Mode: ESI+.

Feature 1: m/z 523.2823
major (> 30 %) | 331.0942 [C19H16NaO4+] / 439.1881 [C27H28NaO4+ loss of C6H12] / 454.2116 [C28H31NaO4+•]
moderate (10–30 %) | 315.0630 [C18H12NaO4+] / 330.0864 [C19H15NaO4+•]
minor (≤ 10 %) | 455.2195 [C28H32NaO4+ loss of C5H8] / 523.2814 [precursor]
-> C33H40NaO4+; most likely C33H40O4 as [M+Na]+. No structure assigned. (p = 0.73). Observed at 8.5 min.
Candidates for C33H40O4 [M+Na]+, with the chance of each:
- CC(C)=CCC1CC2(CC=C(C)C)C(=O)C3=C(OC(C)(C)C=C3)C(C(=O)c3ccccc3)(C2=O)C1(C)C 9%
- CC(C)=CCCC(C)=CCC1(CC=C(C)C)C(O)=C(C(=O)c2ccccc2)C(=O)C2=C1OC(C)(C)C=C2 (in silico) 7%
- C=C(C)C1CC23CC(CC=C(C)C)C(C)(C)C(CC=C(C)C)(C(=O)C(C(=O)c4ccccc4)=C2O1)C3=O 4%
- CC(C)=CCC1CC2(CC=C(C)C)C(=O)c3c(oc4ccccc4c3=O)C(CC=C(C)C)(C2=O)C1(C)C (in silico) 3%
- other 77%

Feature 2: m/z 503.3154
major (> 30 %) | 105.0336 [C7H5O+] / 195.0288 / 255.0653 [C15H11O4+] / 379.1906 [C24H27O4+]
moderate (10–30 %) | 69.0702 [C5H9+] / 219.1018 [C13H15O3+] / 257.0807 [C15H13O4+] / 311.1277 [C19H19O4+]
minor (≤ 10 %) | 81.0701 [C6H9+] / 177.0181 [C9H5O4+] / 269.0809 [C16H13O4+] / 281.0808 [C17H13O4+] / 343.2272 [C22H31O3+] / 447.2516 [C29H35O4+ loss of C4H8]
-> Tentative composition C33H43O4+. (p = 0.83). Observed at 8.4 min.

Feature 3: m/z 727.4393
major (> 30 %) | 607.3969 [C36H56NaO6+]
moderate (10–30 %) | 351.1569 [C20H24NaO4+] / 667.4171 [C38H60NaO8+ loss of C2H4O2]
minor (≤ 10 %) | 81.0701 [C6H9+] / 95.0493 [C6H7O+] / 105.0699 [C8H9+] / 143.0857 [C11H11+] / 145.1014 / 157.1013 [C12H13+] / 173.0963 [C12H13O+] / 181.1012 [C14H13+] / 185.0963 [C13H13O+] / 195.1168 [C15H15+] / 625.4075 [C36H58NaO7+]
-> [M+Na]+ of C40H64O10; a weak lead is C=CC(=CCC1(C)C(C)C(O)C(OC(=O)CCCCCCCCCCCCCCC)C23C(=CC(O)CC12)C(OC(C)=O)OC3OC(C)=O)CO or something close to it. (p = 0.50). Observed at 8.4 min.
Candidates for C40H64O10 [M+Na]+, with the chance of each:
- C=CC(=CCC1(C)C(C)C(O)C(OC(=O)CCCCCCCCCCCCCCC)C23C(=CC(O)CC12)C(OC(C)=O)OC3OC(C)=O)CO 9%
- C=CC(=CCC1(C)C(C)C(OC(=O)CCCCCCCCCCCCCCC)C(O)C23C(=CC(O)CC12)C(OC(C)=O)OC3OC(C)=O)CO 9%
- other 82%

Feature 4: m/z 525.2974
major (> 30 %) | 333.1098 [C19H18NaO4+] / 456.2269 [C28H33NaO4+•]
moderate (10–30 %) | 277.0476 [C15H10NaO4+] / 401.1725 [C24H26NaO4+] / 413.1723 [C25H26NaO4+] / 457.2348 [C28H34NaO4+ loss of C5H8] / 525.2966 [precursor]
minor (≤ 10 %) | 265.0474 [C14H10NaO4+] / 305.0785 [C17H14NaO4+] / 317.0789 [C18H14NaO4+] / 345.1092 [C20H18NaO4+] / 360.1339 / 388.1642
-> C33H42NaO4+; most likely C33H42O4 as [M+Na]+. No structure assigned. (p = 0.83). Observed at 8.4 min.

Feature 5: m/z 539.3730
major (> 30 %) | 57.0704 [C4H9+] / 71.0858 [C5H11+] / 81.0700 [C6H9+] / 95.0855 [C7H11+] / 109.1012 [C8H13+] / 119.0855 [C9H11+] / 247.0964 [C14H15O4+] / 311.1640 [C20H23O3+]
moderate (10–30 %) | 67.0546 [C5H7+] / 69.0702 [C5H9+] / 137.1325 [C10H17+] / 265.1586 [C19H21O+] / 283.1691 [C19H23O2+] / 293.1539 [C20H21O2+]
-> Tentative composition C34H51O5+. (p = 0.89). Observed at 8.1 min.
Candidates, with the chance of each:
- CCCCCCCCCCCCCC(=O)OC12CC(C)C34OC35C=C(C)C(=O)C5(O)CC(CO)=CC4C1C2(C)C as [M+H-H2O]+ 4%
- CCCCCCCCCCCCCC(=O)OC12CC(C)C3(O)C(C=C(CO)CC4(O)C(=O)C(C)=CC43O)C1C2(C)C as [M+H-2H2O]+ 4%
- C=C(C)C12CC(C)C34OC(CCCCCCCCCCCCC)(OC1C3C=C(CO)CC1(O)C(=O)C(C)=CC14)O2 as [M+H-H2O]+ 3%
- other 89%

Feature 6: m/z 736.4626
major (> 30 %) | 81.0700 [C6H9+] / 95.0855 [C7H11+] / 265.1579 [C19H21O+] / 283.1699 [C19H23O2+] / 293.1535 [C20H21O2+] / 311.1643 [C20H23O3+]
moderate (10–30 %) | 119.0852 [C9H11+] / 145.1009 / 185.0961 [C13H13O+] / 195.1163 [C15H15+] / 203.1057 [C13H15O2+] / 223.1113 [C16H15O+] / 241.1218 [C16H17O2+] / 329.1729
-> Tentative composition C40H66NO11+. (p = 0.70). Observed at 8.1 min.
Candidates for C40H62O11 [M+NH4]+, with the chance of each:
- CCCCCCCCCCCCCC(=O)OC1CC(OC(C)=O)C2(C)C(OC(C)=O)CCC(C)=CC3OC(=O)C4(C)OC34C(OC(C)=O)C2C1C (in silico) 14%
- other 86%

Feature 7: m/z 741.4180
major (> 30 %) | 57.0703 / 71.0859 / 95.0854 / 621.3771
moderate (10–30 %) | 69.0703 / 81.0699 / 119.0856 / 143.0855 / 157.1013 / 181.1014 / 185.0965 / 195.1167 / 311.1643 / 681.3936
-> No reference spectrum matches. Tentative formulas, best first: C40H62NaO11+ 0.15. Small ions: 157.1013 C12H13+, 143.0855 C11H11+, 119.0856 C9H11+, 95.0854 C7H11+, 81.0699 C6H9+, 71.0859 C5H11+, 69.0703 C5H9+, 57.0703 C4H9+. Observed at 8.1 min.

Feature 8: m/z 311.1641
major (> 30 %) | 195.0289 / 255.0653 / 311.1644 [precursor]
moderate (10–30 %) | 81.0701 [C6H9+] / 95.0855 [C7H11+] / 107.0492 [C7H7O+] / 173.0963 [C12H13O+] / 173.1324 [C13H17+] / 185.0961 [C13H13O+] / 195.1173 [C15H15+] / 223.1123 [C16H15O+ loss of C4H8O2] / 265.1593 [C19H21O+ loss of CH2O2] / 283.1697 [C19H23O2+ loss of CO] / 293.1538 [C20H21O2+ loss of H2O]
-> Ion formula C20H23O3+; adduct and structure open. (p = 0.93). Observed at 8.5 min.

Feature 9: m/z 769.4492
major (> 30 %) | 57.0704 [C4H9+] / 81.0700 [C6H9+] / 649.4066 [C38H58NaO7+]
moderate (10–30 %) | 71.0858 [C5H11+] / 83.0857 [C6H11+] / 85.1014 [C6H13+] / 95.0856 [C7H11+] / 157.1011 [C12H13+] / 185.0960 [C13H13O+] / 195.1167 [C15H15+] / 241.1221 [C16H17O2+] / 265.1589 [C19H21O+] / 311.1639 [C20H23O3+] / 709.4233
-> Tentative composition C42H66NaO11+. This ion alone may not settle the call. (p = 0.72). Observed at 8.6 min.

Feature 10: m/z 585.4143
major (> 30 %) | 81.0701 [C6H9+] / 95.0856 [C7H11+] / 119.0856 [C9H11+] / 143.0856 [C11H11+] / 145.1011 / 157.1013 [C12H13+] / 171.0804 [C12H11O+] / 173.0961 [C12H13O+] / 175.1118 [C12H15O+] / 181.1012 [C14H13+] / 185.0961 [C13H13O+] / 195.1169 [C15H15+] / 223.1119 [C16H15O+] / 311.1638 [C20H23O3+]
-> Tentative composition C36H57O6+. This ion alone may not settle the call. (p = 0.89). Observed at 8.5 min.

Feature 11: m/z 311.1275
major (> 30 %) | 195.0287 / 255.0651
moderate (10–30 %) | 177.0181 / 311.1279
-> Ion formula C19H19O4+; adduct and structure open. May be an in-source fragment. Observed at 8.7 min.

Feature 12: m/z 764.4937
major (> 30 %) | 95.0857 [C7H11+] / 265.1587 [C19H21O+] / 283.1694 [C19H23O2+] / 293.1533 [C20H21O2+] / 311.1641 [C20H23O3+]
moderate (10–30 %) | 81.0703 [C6H9+] / 109.1013 [C8H13+] / 119.0854 [C9H11+] / 185.0962 [C13H13O+] / 195.1163 [C15H15+] / 203.1067 [C13H15O2+] / 223.1119 [C16H15O+] / 237.1646 [C18H21+] / 241.1222 [C16H17O2+]
-> C42H70NO11+; most likely C42H66O11 as [M+NH4]+. No structure assigned. (p = 0.73). Observed at 8.6 min.

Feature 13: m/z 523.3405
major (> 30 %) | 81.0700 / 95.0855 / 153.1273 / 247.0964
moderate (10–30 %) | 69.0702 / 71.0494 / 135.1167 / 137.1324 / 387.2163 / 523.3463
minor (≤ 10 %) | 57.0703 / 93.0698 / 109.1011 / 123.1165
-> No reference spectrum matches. Tentative formulas, best first: C33H47O5+ 0.18. Small ions: 153.1273 C10H17O+, 137.1324 C10H17+, 123.1165 C9H15+, 109.1011 C8H13+, 95.0855 C7H11+, 93.0698 C7H9+, 81.0700 C6H9+, 71.0494 C4H7O+, 69.0702 C5H9+, 57.0703 C4H9+. Observed at 8.3 min.

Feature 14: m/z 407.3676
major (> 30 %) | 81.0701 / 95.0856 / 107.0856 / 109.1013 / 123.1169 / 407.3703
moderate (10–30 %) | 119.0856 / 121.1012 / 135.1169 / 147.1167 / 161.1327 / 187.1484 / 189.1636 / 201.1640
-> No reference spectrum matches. Tentative formulas, best first: C30H47+ 0.89. Under C30H47+: main product ions: 201.1640 C15H21+, 189.1636 C14H21+, 187.1484 C14H19+, 161.1327 C12H17+, 123.1169 C9H15+, 119.0856 C9H11+, 109.1013 C8H13+, 107.0856 C8H11+, 95.0856 C7H11+, 81.0701 C6H9+. Observed at 8.6 min.

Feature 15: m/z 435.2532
major (> 30 %) | 195.0289 / 255.0653 [C15H11O4+] / 379.1906 [C24H27O4+ loss of C4H8]
moderate (10–30 %) | 257.0810 [C15H13O4+] / 311.1280 [C19H19O4+]
minor (≤ 10 %) | 69.0703 [C5H9+] / 81.0701 [C6H9+] / 95.0856 [C7H11+] / 105.0335 [C7H5O+] / 177.0181 [C9H5O4+] / 243.0656 [C14H11O4+] / 269.0811 [C16H13O4+] / 281.0807 [C17H13O4+]
-> Tentative composition C28H35O4+. Likely class: Benzene and substituted derivatives. (p = 0.80). Observed at 8.4 min.

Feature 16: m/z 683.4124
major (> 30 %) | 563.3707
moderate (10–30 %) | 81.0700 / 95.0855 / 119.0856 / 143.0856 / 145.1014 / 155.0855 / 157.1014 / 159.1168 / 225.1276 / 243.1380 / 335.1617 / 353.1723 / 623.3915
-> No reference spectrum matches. Tentative formulas, best first: C33H64O12P+ 0.35; C38H60NaO9+ 0.12. Precursor loses C2H4O2 to 623.3915. Small ions: 157.1014 C12H13+, 155.0855 C12H11+, 143.0856 C11H11+, 119.0856 C9H11+, 95.0855 C7H11+, 81.0700 C6H9+. Observed at 8.3 min.

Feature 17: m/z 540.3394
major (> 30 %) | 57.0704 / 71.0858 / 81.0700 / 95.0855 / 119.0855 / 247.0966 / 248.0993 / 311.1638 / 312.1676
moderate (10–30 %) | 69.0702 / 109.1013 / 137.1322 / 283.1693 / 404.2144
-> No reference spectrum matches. No formula scored well. Small ions: 137.1322 C10H17+, 119.0855 C9H11+, 109.1013 C8H13+, 95.0855 C7H11+, 81.0700 C6H9+, 71.0858 C5H11+, 69.0702 C5H9+. Observed at 8.1 min.

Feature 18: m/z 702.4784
major (> 30 %) | 125.0597 [C7H9O2+] / 461.3261
moderate (10–30 %) | 69.0702 [C5H9+] / 97.0649 [C6H9O+] / 107.0856 [C8H11+] / 109.0648 [C7H9O+] / 109.1012 [C8H13+] / 121.1012 / 125.0961 [C8H13O+] / 127.1118 [C8H15O+] / 163.1118 [C11H15O+] / 165.1274 [C11H17O+] / 183.1380 [C11H19O2+] / 443.3166
-> Tentative composition C37H68NO11+. A better scan would help confirm this. (p = 0.87). Observed at 8.4 min.

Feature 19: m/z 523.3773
major (> 30 %) | 57.0704 [C4H9+] / 71.0858 [C5H11+] / 81.0701 [C6H9+] / 95.0855 [C7H11+] / 155.0855 [C12H11+] / 157.1012 [C12H13+] / 193.1010 [C15H13+] / 195.1169 [C15H15+] / 207.1167 [C16H15+] / 225.1274 [C16H17O+] / 295.1692 [C20H23O2+] / 313.1795 [C20H25O3+]
moderate (10–30 %) | 179.0854 [C14H11+] / 197.0961 [C14H13O+]
-> Tentative composition C34H51O4+. Likely class: Prenol lipids. (p = 0.88). Observed at 8.3 min.

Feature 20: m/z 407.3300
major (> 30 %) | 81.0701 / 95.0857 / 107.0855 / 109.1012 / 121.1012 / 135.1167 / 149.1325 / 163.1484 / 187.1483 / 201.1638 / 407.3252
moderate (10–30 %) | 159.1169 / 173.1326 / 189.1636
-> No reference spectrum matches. Tentative formulas, best first: C29H43O+ 0.66. Under C29H43O+: fragments: 201.1638 C15H21+, 189.1636 C14H21+, 187.1483 C14H19+, 173.1326 C13H17+, 163.1484 C12H19+, 149.1325 C11H17+, 109.1012 C8H13+, 107.0855 C8H11+, 95.0857 C7H11+, 81.0701 C6H9+. Observed at 8.6 min.

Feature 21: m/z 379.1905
major (> 30 %) | 105.0336 [C7H5O+] / 195.0290 / 255.0654 [C15H11O4+]
moderate (10–30 %) | 69.0702 [C5H9+] / 81.0701 [C6H9+] / 95.0855 [C7H11+] / 109.1011 [C8H13+] / 123.1167 [C9H15+] / 379.1944 [precursor]
minor (≤ 10 %) | 57.0704 [C4H9+] / 83.0856 [C6H11+] / 149.1332 [C11H17+] / 177.0188 [C9H5O4+] / 257.0808 [C15H13O4+]
-> Tentative composition C24H27O4+. (p = 0.66). Observed at 8.4 min.
Candidates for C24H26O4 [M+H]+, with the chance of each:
- albafuran A, CC(C)=CCCC(C)=CCc1c(O)cc(O)cc1-c1cc2ccc(O)cc2o1 29%
- Albafuran B, CC(C)=CCCC(C)=CCc1c(O)cc(-c2cc3ccc(O)cc3o2)cc1O 4%
- other 67%

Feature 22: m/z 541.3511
major (> 30 %) | 69.0702 [C5H9+] / 71.0494 [C4H7O+] / 81.0701 [C6H9+] / 95.0855 [C7H11+] / 137.1326 [C10H17+] / 153.1274 [C10H17O+] / 205.0495 [C11H9O4+]
moderate (10–30 %) | 57.0704 [C4H9+] / 67.0545 [C5H7+] / 85.0285 [C4H5O2+] / 109.1012 [C8H13+] / 123.1167 [C9H15+] / 135.1169 / 329.1742 [C20H25O4+]
-> Tentative composition C33H49O6+. (p = 0.70). Observed at 8.0 min.

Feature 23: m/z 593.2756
major (> 30 %) | 593.2758 [precursor]
moderate (10–30 %) | 533.2551 [C33H33N4O3+ loss of C2H4O2]
minor (≤ 10 %) | 81.0701 [C6H9+] / 93.0698 [C7H9+] / 95.0856 [C7H11+] / 105.0698 [C8H9+] / 107.0855 [C8H11+] / 109.1013 [C8H13+] / 119.0856 [C9H11+] / 131.0853 [C10H11+] / 159.1169 / 447.2171 / 460.2247 / 461.2350 [C32H31NO2+•]
-> Tentative composition C35H37N4O5+. (p = 0.57). Observed at 8.2 min.

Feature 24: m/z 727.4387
major (> 30 %) | 607.3968 [C36H56NaO6+]
moderate (10–30 %) | 57.0704 [C4H9+] / 71.0857 [C5H11+] / 81.0701 [C6H9+] / 95.0855 [C7H11+] / 143.0857 [C11H11+] / 145.1010 / 157.1012 [C12H13+] / 171.0805 [C12H11O+] / 181.1010 [C14H13+] / 195.1162 [C15H15+] / 213.1273 [C15H17O+] / 311.1633 [C20H23O3+] / 369.1687 [C22H25O5+]
-> [M+Na]+ of C40H64O10; a weak lead is C=CC(=CCC1(C)C(C)C(O)C(OC(=O)CCCCCCCCCCCCCCC)C23C(=CC(O)CC12)C(OC(C)=O)OC3OC(C)=O)CO or something close to it. (p = 0.50). Observed at 8.0 min.
Candidates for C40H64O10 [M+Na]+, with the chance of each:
- C=CC(=CCC1(C)C(C)C(O)C(OC(=O)CCCCCCCCCCCCCCC)C23C(=CC(O)CC12)C(OC(C)=O)OC3OC(C)=O)CO 9%
- C=CC(=CCC1(C)C(C)C(OC(=O)CCCCCCCCCCCCCCC)C(O)C23C(=CC(O)CC12)C(OC(C)=O)OC3OC(C)=O)CO 9%
- other 82%

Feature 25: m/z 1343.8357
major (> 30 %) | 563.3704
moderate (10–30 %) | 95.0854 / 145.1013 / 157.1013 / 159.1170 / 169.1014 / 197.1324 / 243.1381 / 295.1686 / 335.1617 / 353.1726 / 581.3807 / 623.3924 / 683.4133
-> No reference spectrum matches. No formula scored well. Small ions: 169.1014 C13H13+, 157.1013 C12H13+, 95.0854 C7H11+. Observed at 8.3 min.

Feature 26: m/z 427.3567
major (> 30 %) | 69.0702 [C5H9+] / 165.0910 [C10H13O2+]
moderate (10–30 %) | 81.0700 [C6H9+] / 83.0856 [C6H11+] / 95.0856 [C7H11+] / 97.1013 [C7H13+] / 107.0855 [C8H11+] / 109.1014 [C8H13+] / 121.1014 / 123.1167 [C9H15+] / 135.1167 / 149.1327 [C11H17+] / 205.1225 [C13H17O2+] / 409.3067
-> C29H47O2+; most likely C29H46O2 as [M+H]+. No structure assigned. (p = 0.71). Observed at 8.1 min.
Candidates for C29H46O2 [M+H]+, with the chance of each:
- CC(C)=CCCC(C)=CCCC(C)CCCC1(C)CCc2c(C)c(O)c(C)c(C)c2O1 44%
- other 56%

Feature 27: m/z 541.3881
major (> 30 %) | 81.0700 [C6H9+] / 95.0855 [C7H11+] / 107.0491 [C7H7O+] / 119.0854 [C9H11+] / 145.1010 / 157.1011 [C12H13+] / 159.0804 [C11H11O+] / 159.1167 / 169.1010 [C13H13+] / 183.1166 [C14H15+] / 187.1115 [C13H15O+] / 267.1741 [C19H23O+] / 295.1691 [C20H23O2+] / 313.1794 [C20H25O3+]
-> Tentative composition C34H53O5+. Likely class: Prenol lipids. (p = 0.89). Observed at 8.3 min.

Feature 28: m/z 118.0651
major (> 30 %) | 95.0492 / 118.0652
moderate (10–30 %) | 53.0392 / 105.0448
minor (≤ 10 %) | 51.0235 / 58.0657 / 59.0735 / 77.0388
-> Tentative composition C8H8N+. Observed at 8.6 min.

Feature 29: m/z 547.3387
major (> 30 %) | 355.1513 [C14H28O8P+] / 479.2768 [C23H44O8P+ loss of C5H8] / 547.3375 [precursor]
moderate (10–30 %) | 287.0885 [C9H20O8P+] / 347.1622 [C16H28O6P+]
minor (≤ 10 %) | 90.9766 / 95.0855 [C7H11+] / 355.1110 / 410.2046 / 411.2121 / 461.2678 / 479.2107 / 479.3452 / 529.3235
-> C28H52O8P+; most likely C28H51O8P as [M+H]+. No structure assigned. Likely class: Glycerophospholipids. A better scan would help confirm this. (p = 0.77). Observed at 8.3 min.

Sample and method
Source given for the study: environmental samples
Instrument: Q Exactive
Method: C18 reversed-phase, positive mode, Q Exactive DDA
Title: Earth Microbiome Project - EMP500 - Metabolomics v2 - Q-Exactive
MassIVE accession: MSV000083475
